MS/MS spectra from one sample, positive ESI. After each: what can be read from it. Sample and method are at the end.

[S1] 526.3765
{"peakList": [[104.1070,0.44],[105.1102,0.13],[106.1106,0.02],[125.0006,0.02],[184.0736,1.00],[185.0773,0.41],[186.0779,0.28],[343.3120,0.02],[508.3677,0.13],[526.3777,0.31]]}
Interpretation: Best ion formula, uncertain: C26H55NO7P+. What was isolated is the M+2 isotope of that ion. Estimated probability 0.79. RT = 9.2 min

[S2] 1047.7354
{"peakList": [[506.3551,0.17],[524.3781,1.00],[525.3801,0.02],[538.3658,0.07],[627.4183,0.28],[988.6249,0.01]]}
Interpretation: The ion is C52H109N2O14P2+. Another ion of the same compound would help confirm this. Some main peaks are unassigned, so the spectrum may be mixed. RT = 9.1 min

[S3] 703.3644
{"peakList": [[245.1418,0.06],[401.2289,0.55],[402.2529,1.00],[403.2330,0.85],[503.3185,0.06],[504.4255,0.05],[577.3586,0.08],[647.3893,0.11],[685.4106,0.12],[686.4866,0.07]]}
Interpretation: Best ion formula, uncertain: C35H59O10P2+. What was isolated is the M+2 isotope of that ion. RT = 8.7 min

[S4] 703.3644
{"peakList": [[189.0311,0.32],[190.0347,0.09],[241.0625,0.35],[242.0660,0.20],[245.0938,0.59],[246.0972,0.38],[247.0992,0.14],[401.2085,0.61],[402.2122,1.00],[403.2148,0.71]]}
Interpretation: Best ion formula, uncertain: C35H59O10P2+. What was isolated is the M+2 isotope of that ion. RT = 8.7 min

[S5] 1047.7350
{"peakList": [[104.1070,0.50,"C5H14NO+"],[125.0000,0.03],[184.0736,0.97,"C5H15NO4P+"],[198.0887,0.01],[258.1108,0.03],[341.3049,0.03],[447.2873,0.01],[506.3611,0.18,"C26H53NO6P+"],[524.3712,1.00],[538.3907,0.02]]}
Interpretation: The ion is C52H109N2O14P2+. Class: Glycerophospholipids. Estimated probability 0.99. RT = 9.3 min

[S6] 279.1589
{"peakList": [[95.0853,0.08,"C7H11+ loss of C9H12O4"],[109.1013,0.07,"C8H13+ loss of C8H10O4"],[123.0799,0.03],[123.1168,0.05,"C9H15+ loss of C7H8O4"],[135.1167,0.03],[137.0961,0.03],[137.1322,0.03],[149.0236,1.00,"C8H5O3+ loss of C8H18O"],[149.1339,0.02],[261.2206,0.05]]}
Interpretation: [M+H]+ of C16H22O4; a weak lead is Dibutyl phthalate, CCCCOC(=O)c1ccccc1C(=O)OCCCC or something close to it. Class: Benzene and substituted derivatives. Estimated probability 0.50. RT = 9.2 min.
Chance of each structure for C16H22O4 [M+H]+: Dibutyl phthalate, CCCCOC(=O)c1ccccc1C(=O)OCCCC (0.50) | Diisobutyl phthalate, CC(C)COC(=O)c1ccccc1C(=O)OCC(C)C (0.07) | MEHP, CCCCC(CC)COC(=O)c1ccccc1C(=O)O (0.05) | something else (0.38)

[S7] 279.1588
{"peakList": [[95.0854,0.11,"C7H11+ loss of C9H12O4"],[109.1013,0.09,"C8H13+ loss of C8H10O4"],[121.1014,0.03],[123.1170,0.07,"C9H15+ loss of C7H8O4"],[137.1326,0.07,"C10H17+ loss of C6H6O4"],[149.0234,1.00,"C8H5O3+ loss of C8H18O"],[149.1329,0.03],[173.1323,0.04],[209.1534,0.03],[261.2215,0.07]]}
Interpretation: Ion C16H23O4+, likely [M+H]+ of C16H22O4; structure open. Class: Benzene and substituted derivatives. Estimated probability 0.94. RT = 8.9 min.
Chance of each structure for C16H22O4 [M+H]+: Dibutyl phthalate, CCCCOC(=O)c1ccccc1C(=O)OCCCC (0.30) | Diisobutyl phthalate, CC(C)COC(=O)c1ccccc1C(=O)OCC(C)C (0.07) | MEHP, CCCCC(CC)COC(=O)c1ccccc1C(=O)O (0.05) | something else (0.58)

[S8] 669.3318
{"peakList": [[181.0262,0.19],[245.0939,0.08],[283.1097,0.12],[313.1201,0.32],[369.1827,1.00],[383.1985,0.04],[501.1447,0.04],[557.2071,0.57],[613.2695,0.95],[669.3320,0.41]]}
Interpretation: Neutral losses: C4H8 to 613.2695. Formula candidates: C34H55O9P2+, score 0.21. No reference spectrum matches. RT = 8.9 min

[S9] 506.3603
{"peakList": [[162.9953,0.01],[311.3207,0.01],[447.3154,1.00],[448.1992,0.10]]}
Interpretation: The ion is C26H53NO6P+. This scan alone may not settle the call. RT = 9.1 min

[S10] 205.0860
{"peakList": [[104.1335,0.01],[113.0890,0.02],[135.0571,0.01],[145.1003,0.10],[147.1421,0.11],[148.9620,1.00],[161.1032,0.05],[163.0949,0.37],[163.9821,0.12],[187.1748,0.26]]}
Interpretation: Best ion formula, uncertain: C12H13O3+. This scan alone may not settle the call. Some main peaks are unassigned, so the spectrum may be mixed. RT = 9.5 min

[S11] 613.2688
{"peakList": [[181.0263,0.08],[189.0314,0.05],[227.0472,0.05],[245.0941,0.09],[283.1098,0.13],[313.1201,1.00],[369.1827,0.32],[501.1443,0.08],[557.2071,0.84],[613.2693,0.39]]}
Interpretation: Neutral losses: C4H8 to 557.2071. Formula candidates: C30H47O9P2+, score 0.38. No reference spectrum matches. RT = 9.0 min

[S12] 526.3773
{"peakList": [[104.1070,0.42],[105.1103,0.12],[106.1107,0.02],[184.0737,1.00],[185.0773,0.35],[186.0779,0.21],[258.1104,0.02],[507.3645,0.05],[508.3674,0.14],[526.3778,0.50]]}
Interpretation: The ion is C26H55NO7P+. Class: Glycerophospholipids. What was isolated is the M+2 isotope of that ion. Estimated probability 0.96. RT = 9.0 min

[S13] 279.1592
{"peakList": [[95.0854,0.11,"C7H11+ loss of C9H12O4"],[109.1014,0.06,"C8H13+ loss of C8H10O4"],[123.1169,0.06,"C9H15+ loss of C7H8O4"],[135.1171,0.03],[137.0965,0.02],[137.1331,0.05,"C10H17+ loss of C6H6O4"],[149.0235,1.00,"C8H5O3+ loss of C8H18O"],[151.1488,0.03],[209.1531,0.03],[261.2216,0.05]]}
Interpretation: Ion C16H23O4+, likely [M+H]+ of C16H22O4; structure open. Class: Benzene and substituted derivatives. Estimated probability 0.96. RT = 9.0 min.
Chance of each structure for C16H22O4 [M+H]+: Dibutyl phthalate, CCCCOC(=O)c1ccccc1C(=O)OCCCC (0.30) | Diisobutyl phthalate, CC(C)COC(=O)c1ccccc1C(=O)OCC(C)C (0.07) | MEHP, CCCCC(CC)COC(=O)c1ccccc1C(=O)O (0.05) | something else (0.58)

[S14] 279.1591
{"peakList": [[95.0853,0.14,"C7H11+ loss of C9H12O4"],[109.1010,0.09,"C8H13+ loss of C8H10O4"],[121.1012,0.04,"C9H13+ loss of C7H10O4"],[123.1171,0.09,"C9H15+ loss of C7H8O4"],[135.1168,0.05,"C10H15+ loss of C6H8O4"],[137.1328,0.09,"C10H17+ loss of C6H6O4"],[149.0235,1.00,"C8H5O3+ loss of C8H18O"],[149.1334,0.04,"C11H17+ loss of C5H6O4"],[209.1527,0.04],[261.2209,0.09]]}
Interpretation: Ion C16H23O4+, likely [M+H]+ of C16H22O4; structure open. Class: Benzene and substituted derivatives. Estimated probability 0.94. RT = 8.6 min.
Chance of each structure for C16H22O4 [M+H]+: Dibutyl phthalate, CCCCOC(=O)c1ccccc1C(=O)OCCCC (0.30) | Diisobutyl phthalate, CC(C)COC(=O)c1ccccc1C(=O)OCC(C)C (0.07) | MEHP, CCCCC(CC)COC(=O)c1ccccc1C(=O)O (0.05) | something else (0.58)

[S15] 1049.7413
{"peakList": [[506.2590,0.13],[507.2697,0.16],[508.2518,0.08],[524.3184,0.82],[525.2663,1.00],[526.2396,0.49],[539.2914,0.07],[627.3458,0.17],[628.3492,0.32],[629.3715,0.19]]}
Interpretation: Best ion formula, uncertain: C52H109N2O14P2+. What was isolated is the M+2 isotope of that ion. RT = 9.1 min

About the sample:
Acquired on: LTQ Velos ETD
This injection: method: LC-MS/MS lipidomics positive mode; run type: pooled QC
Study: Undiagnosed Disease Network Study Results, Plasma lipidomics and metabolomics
